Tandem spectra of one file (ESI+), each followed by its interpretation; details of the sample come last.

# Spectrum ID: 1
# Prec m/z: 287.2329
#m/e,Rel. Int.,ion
184.1691,10000,C11H22NO+ (piece *CCCNC(=O)CCCCCCC)
287.2323,1416,C15H31N2O3+ precursor
185.1725,1061,
127.1111,271,
Assignment: [M+H]+ of C15H30N2O3, probably carboxymethyl-dimethyl-[3-(octanoylamino)propyl]azanium, CCCCCCCC(=O)NCCC[N+](C)(C)CC(=O)[O-]. Retention 3.3 min.
Structure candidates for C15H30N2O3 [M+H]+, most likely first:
carboxymethyl-dimethyl-[3-(octanoylamino)propyl]azanium, CCCCCCCC(=O)NCCC[N+](C)(C)CC(=O)[O-]: 0.82
something else: 0.18

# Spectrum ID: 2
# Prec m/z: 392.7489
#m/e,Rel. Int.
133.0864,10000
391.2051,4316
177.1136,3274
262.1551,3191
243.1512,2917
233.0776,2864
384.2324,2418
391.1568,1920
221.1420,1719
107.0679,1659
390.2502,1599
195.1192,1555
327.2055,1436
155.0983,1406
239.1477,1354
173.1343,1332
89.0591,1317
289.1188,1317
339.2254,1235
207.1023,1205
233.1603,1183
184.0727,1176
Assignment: Fragments with one fitting formula: 133.0864 C6H13O3+, 89.0591 C4H9O2+. No confident formula. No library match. Retention 3.4 min.

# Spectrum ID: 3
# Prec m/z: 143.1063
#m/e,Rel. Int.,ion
125.0953,10000,C8H13O+ (H2O lost)
143.1061,9131,C8H15O2+ precursor
97.0997,2168,
107.0895,1339,
84.0866,703,
125.1200,480,
85.0606,457,
126.0559,444,
83.1146,426,
126.0997,354,
127.0742,330,
97.9108,204,
Assignment: Likely formula C8H14O2 ([M+H]+, ion C8H15O2+). This scan alone may not settle the call. Retention 3.5 min.
Structure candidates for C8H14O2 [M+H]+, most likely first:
gamma-Octanolactone, CCCCC1CCC(=O)O1: 0.14
CCCC1CCCC(=O)O1: 0.09
Octane-2,3-dione, CCCCCC(=O)C(C)=O: 0.04
2,2,5,5-tetramethyloxolan-3-one, CC1(C)CC(=O)C(C)(C)O1: 0.03
something else: 0.70

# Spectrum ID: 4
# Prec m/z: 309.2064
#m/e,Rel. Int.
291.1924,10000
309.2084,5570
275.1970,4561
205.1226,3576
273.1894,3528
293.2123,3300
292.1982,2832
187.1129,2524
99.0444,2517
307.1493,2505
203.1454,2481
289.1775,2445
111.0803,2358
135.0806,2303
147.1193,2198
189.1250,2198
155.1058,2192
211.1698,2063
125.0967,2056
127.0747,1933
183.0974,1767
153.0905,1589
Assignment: Ion formula C18H29O4+; adduct and structure open. Retention 3.7 min.

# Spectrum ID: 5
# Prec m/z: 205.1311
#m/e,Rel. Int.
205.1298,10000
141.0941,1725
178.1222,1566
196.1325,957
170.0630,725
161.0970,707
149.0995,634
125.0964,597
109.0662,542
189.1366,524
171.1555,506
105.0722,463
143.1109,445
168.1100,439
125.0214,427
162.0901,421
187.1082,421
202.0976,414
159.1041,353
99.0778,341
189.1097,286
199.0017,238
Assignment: Ion formula C10H18N2NaO+; adduct and structure open. This scan alone may not settle the call. Retention 3.3 min.

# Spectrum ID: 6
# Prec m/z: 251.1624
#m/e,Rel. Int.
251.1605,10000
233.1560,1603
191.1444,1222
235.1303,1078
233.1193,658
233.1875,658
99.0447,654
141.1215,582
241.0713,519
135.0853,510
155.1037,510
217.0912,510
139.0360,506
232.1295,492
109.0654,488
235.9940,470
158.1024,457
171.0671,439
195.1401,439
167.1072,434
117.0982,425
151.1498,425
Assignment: Fragments with one fitting formula: 99.0447 C5H7O2+. No confident formula. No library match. Retention 3.5 min.

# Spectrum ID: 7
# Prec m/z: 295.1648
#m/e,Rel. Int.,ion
295.1653,10000,C15H23N2O4+ precursor
277.1541,4849,C15H21N2O3+ (H2O lost)
121.0399,2524,C6H5N2O+
278.1565,577,
139.0504,278,C6H7N2O2+
139.1102,262,
157.1240,228,
195.1364,194,C12H19O2+
279.1600,192,
133.0658,150,
153.0916,132,
95.0847,130,
177.0907,122,
293.1738,115,
122.0431,105,
161.0715,105,
149.0947,98,
Assignment: Ion formula probably C15H23N2O4+. This scan alone may not settle the call. Retention 3.3 min.

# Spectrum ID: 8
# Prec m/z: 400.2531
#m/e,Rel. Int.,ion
103.0754,10000,C5H11O2+
133.0860,8623,C6H13O3+
89.0598,7495,C4H9O2+
177.1117,5884,C8H17O4+
249.1122,4028,
147.1002,3323,C7H15O3+
221.1171,2673,
349.1992,1804,
367.2113,1572,
398.2562,1364,
267.1617,1278,
365.1987,1155,
199.1302,1132,
127.0747,1113,C7H11O2+
303.0895,1108,
253.1576,1089,
155.1026,1074,
383.1517,981,
99.0409,974,
363.2187,900,
149.0955,896,C10H13O+
109.0624,877,
Assignment: Ion formula probably C17H38NO9+. Retention 3.6 min.

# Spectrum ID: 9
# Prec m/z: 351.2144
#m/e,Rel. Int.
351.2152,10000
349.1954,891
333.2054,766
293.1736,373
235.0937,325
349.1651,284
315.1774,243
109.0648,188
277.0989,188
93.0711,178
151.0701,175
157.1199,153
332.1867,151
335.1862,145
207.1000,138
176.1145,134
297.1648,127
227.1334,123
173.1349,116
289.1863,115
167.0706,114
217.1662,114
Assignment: Ion formula probably C20H31O5+. This scan alone may not settle the call. Retention 3.5 min.

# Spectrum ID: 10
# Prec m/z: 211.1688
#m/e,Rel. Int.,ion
211.1674,10000,C13H23O2+ precursor
193.1584,9580,C13H21O+ (H2O lost)
135.1174,9185,C10H15+ (C3H8O2 lost)
109.1005,8467,C8H13+
149.0593,5449,
175.1482,5410,C13H19+ (2 H2O lost)
137.0947,3025,
119.0858,2115,
194.1616,1597,
150.0636,1588,
105.0324,1534,
107.0840,1481,
133.0990,1451,
95.0858,1309,C7H11+
123.1178,1190,C9H15+ (C4H8O2 lost)
153.0913,1086,C9H13O2+ (C4H10 lost)
151.1129,994,
166.1649,977,
176.1568,947,
109.0637,926,C7H9O+
110.1036,875,
151.1427,864,
Assignment: Likely formula C13H22O2 ([M+H]+, ion C13H23O2+). Retention 3.7 min.

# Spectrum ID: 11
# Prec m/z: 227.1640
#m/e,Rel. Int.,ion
127.0758,10000,C7H11O2+
209.1529,4121,C13H21O2+ (H2O lost)
153.0907,2456,C9H13O2+ (C4H10O lost)
149.0591,2294,
227.1630,1912,C13H23O3+ precursor
128.0782,1608,
127.1117,1500,C8H15O+
209.1161,1307,
211.0928,1191,
99.0794,1174,C6H11O+
191.1420,1053,C13H19O+ (2 H2O lost)
133.1006,848,C10H13+ (C3H10O3 lost)
173.1300,818,
151.1116,743,C10H15O+ (C3H8O2 lost)
99.0413,721,
211.1276,710,
109.1000,682,C8H13+
105.0674,652,
169.0879,597,
152.1217,564,
209.0792,514,
150.0624,508,
Assignment: Likely formula C13H22O3 ([M+H]+, ion C13H23O3+). Retention 3.7 min.

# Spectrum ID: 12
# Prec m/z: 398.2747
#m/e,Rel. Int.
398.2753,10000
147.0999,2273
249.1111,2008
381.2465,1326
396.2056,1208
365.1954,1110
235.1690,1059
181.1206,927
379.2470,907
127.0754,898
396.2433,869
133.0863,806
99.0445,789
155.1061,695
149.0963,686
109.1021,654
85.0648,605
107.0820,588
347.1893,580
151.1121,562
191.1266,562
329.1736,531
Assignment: Ion formula probably C18H40NO8+. This scan alone may not settle the call. Retention 3.6 min.

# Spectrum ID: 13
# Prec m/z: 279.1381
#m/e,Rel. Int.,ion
279.1389,10000,C19H19O2+ precursor
211.0763,3882,C14H11O2+ (C5H8 lost)
237.0919,1885,C16H13O2+ (C3H6 lost)
225.0919,1858,C15H13O2+ (C4H6 lost)
262.1429,1737,
226.0971,701,
277.1034,511,
261.1171,468,
263.1537,444,
261.1880,441,
238.0957,429,
263.1246,410,
219.0822,402,
210.0700,384,
153.0918,355,C9H13O2+
139.0747,353,C8H11O2+
101.0624,351,
261.1513,341,
243.1396,305,
260.1202,287,
235.0942,278,
243.1196,276,
Assignment: Ion formula probably C19H19O2+. Retention 3.6 min.
Structure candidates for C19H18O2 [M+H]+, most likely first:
Oc1ccc2cc1Oc1ccc(cc1)CCC=CC=CC2: 0.15
Oc1ccc2cc1-c1cc(ccc1O)CCC=CC=CC2: 0.04
C=CC1=CCC2(C)C(=O)c3ccccc3C3=C2C1CCO3: 0.03
something else: 0.78

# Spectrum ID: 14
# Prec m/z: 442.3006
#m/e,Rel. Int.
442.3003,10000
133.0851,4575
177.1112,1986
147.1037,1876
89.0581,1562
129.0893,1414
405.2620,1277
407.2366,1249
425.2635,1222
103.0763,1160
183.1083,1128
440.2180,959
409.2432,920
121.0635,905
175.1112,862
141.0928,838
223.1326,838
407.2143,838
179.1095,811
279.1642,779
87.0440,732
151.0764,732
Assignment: Ion formula C20H44NO9+; adduct and structure open. This scan alone may not settle the call. Retention 3.7 min.

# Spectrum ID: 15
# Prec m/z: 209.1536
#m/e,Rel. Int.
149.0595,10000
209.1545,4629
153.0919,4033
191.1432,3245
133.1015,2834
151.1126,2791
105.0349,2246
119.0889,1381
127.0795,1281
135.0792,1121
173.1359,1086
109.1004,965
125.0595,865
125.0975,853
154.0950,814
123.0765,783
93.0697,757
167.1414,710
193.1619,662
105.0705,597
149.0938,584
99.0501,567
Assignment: Ion formula C13H21O2+; adduct and structure open. Retention 3.5 min.

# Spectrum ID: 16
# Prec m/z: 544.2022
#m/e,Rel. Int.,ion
181.0494,10000,C9H9O4+
343.1028,2620,C15H19O9+
185.0812,2323,C9H13O4+
325.0931,968,C15H17O8+
199.0595,869,C9H11O5+
239.1474,791,C10H23O6+
182.0523,734,
337.1046,508,
133.0878,464,
153.0538,446,C8H9O3+
371.2283,421,
527.1682,414,
283.1757,387,
177.1120,356,
327.2005,318,
479.2550,304,
435.2190,302,
125.0586,300,
333.1688,294,
211.1005,287,
300.1936,282,
523.2664,275,
Assignment: Tentatively COc1cc(C(=O)OCC2OC(Oc3cc(OC)c(OC)c(OC)c3)C(O)C(O)C2O)cc(OC)c1O or a related isomer (C24H30O13, [M+NH4]+). Class: Tannins. Retention 3.4 min.
Structure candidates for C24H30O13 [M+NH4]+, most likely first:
COc1cc(C(=O)OCC2OC(Oc3cc(OC)c(OC)c(OC)c3)C(O)C(O)C2O)cc(OC)c1O: 0.38
something else: 0.62

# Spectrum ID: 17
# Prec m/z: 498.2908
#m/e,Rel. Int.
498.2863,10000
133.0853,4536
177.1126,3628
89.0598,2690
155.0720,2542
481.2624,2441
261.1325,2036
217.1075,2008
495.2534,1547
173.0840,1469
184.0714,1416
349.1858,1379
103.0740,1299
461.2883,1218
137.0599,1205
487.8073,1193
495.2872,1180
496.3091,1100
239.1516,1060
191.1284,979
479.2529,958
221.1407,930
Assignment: Precursor loses NH3 to 481.2624. Fragments with one fitting formula: 89.0598 C4H9O2+. Formula candidates: C22H44NO11+, score 0.49. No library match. Retention 3.7 min.

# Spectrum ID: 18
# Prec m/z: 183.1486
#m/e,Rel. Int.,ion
156.1382,10000,C9H18NO+ (HCN lost)
183.1495,8799,C10H19N2O+ precursor
123.0419,1381,
99.0801,540,C6H11O+ (C4H8N2 lost)
100.0747,475,C5H10NO+ (C5H9N lost)
157.1402,471,
155.0705,440,
85.0624,399,
165.0969,389,
95.0845,356,
97.0636,356,
129.0529,345,
101.0783,343,
141.0527,307,
139.1127,289,
111.0438,279,
95.0482,276,
96.0510,271,
96.0919,256,
149.1367,246,
159.9691,246,
121.0674,240,
Assignment: Likely formula C10H18N2O ([M+H]+, ion C10H19N2O+). This scan alone may not settle the call. Retention 3.3 min.

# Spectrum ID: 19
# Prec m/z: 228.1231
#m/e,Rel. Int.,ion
149.0595,10000,C9H9O2+ (piece *CCOC(=O)c1ccccc1)
211.0966,4287,C11H15O4+ (NH3 lost)
105.0326,2054,C7H5O+ benzoyl
150.0627,807,
212.0991,367,
209.1547,204,
Assignment: [M+NH4]+ of C11H14O4, probably 2-(2-Hydroxyethoxy)ethyl benzoate, O=C(OCCOCCO)c1ccccc1. Class: Benzene and substituted derivatives. Retention 3.4 min.
Structure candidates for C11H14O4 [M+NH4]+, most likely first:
2-(2-Hydroxyethoxy)ethyl benzoate, O=C(OCCOCCO)c1ccccc1: 0.81
something else: 0.19

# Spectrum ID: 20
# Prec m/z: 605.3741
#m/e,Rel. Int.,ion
605.3729,10000,C27H57O14+ precursor
103.0756,4937,C5H11O2+ (piece *CCOCCOC)
147.1021,4143,C7H15O3+ (piece *CCOCCOCCOC)
133.0848,3489,C6H13O3+
177.1121,3154,C8H17O4+
603.2067,2939,
297.1472,1680,C19H21O3+
335.1859,1669,
279.1386,1407,C19H19O2+
191.1288,1233,C9H19O4+ (piece *CCOCCOCCOCCOC)
283.1733,1086,C12H27O7+ (piece *OCCOCCOCCOCCOCCOCCO)
221.1399,889,
89.0573,768,
309.1957,674,
315.1597,652,C19H23O4+
235.1578,615,
441.2788,596,
184.0718,550,C9H12O4+•
371.2322,550,
123.0437,521,C7H7O2+
351.1751,521,
441.1401,504,
Assignment: [M+H]+ of C27H56O14, probably COCCOCCOCCOCCOCCOCCOCCOCCOCCOCCOCCOCCOCCO. Class: Organooxygen compounds. Retention 3.3 min.
Structure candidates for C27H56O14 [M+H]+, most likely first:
COCCOCCOCCOCCOCCOCCOCCOCCOCCOCCOCCOCCOCCO: 0.71
something else: 0.29

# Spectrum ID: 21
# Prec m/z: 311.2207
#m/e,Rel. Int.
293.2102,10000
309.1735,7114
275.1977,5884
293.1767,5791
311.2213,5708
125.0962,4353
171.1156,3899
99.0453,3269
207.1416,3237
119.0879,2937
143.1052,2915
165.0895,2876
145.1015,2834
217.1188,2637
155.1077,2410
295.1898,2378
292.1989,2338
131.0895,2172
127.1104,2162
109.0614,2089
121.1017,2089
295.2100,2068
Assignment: Likely formula C18H30O4 ([M+H]+, ion C18H31O4+). Retention 3.6 min.

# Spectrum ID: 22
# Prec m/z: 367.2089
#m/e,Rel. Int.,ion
367.2091,10000,C18H32NaO6+ precursor
251.1247,2380,C12H20NaO4+
365.1923,2189,
309.1656,701,C15H26NaO5+ (C3H6O lost)
349.2004,642,C18H30NaO5+ (H2O lost)
293.1376,405,C14H22NaO5+ (C4H10O lost)
347.1864,255,
349.2566,238,
310.1663,221,
350.2018,216,
103.0759,215,C5H11O2+
251.1614,206,C13H24NaO3+
125.0588,196,C7H9O2+
331.1911,193,
333.2053,164,
167.1058,161,C10H15O2+
183.1020,156,C10H15O3+
252.1293,154,
265.1432,150,C15H21O4+
207.1021,144,
117.0897,142,C6H13O2+
177.1145,142,
Assignment: Ion formula probably C18H32NaO6+. Retention 3.5 min.

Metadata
Study organism: Homo sapiens
Acquired on: maXis
Preparation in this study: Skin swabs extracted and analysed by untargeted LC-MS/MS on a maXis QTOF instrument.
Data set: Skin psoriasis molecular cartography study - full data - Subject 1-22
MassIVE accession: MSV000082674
